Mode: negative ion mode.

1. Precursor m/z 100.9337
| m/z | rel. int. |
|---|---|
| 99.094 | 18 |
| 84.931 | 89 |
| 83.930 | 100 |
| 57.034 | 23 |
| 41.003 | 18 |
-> Formula: undetermined. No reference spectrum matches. It comes off at 839 s. Energy setting: 35.

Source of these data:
Organism: Homo sapiens
Mass spectrometer: Thermo Orbitrap Fusion Lumos Tribrid
Method: reversed-phase negative
Treatment: CD19 CAR T cell therapy
Clinical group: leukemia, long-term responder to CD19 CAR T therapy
Material: bone marrow serum
Time: day 28 after CAR T infusion
Sample metadata: outcome: Long-term responders
Title: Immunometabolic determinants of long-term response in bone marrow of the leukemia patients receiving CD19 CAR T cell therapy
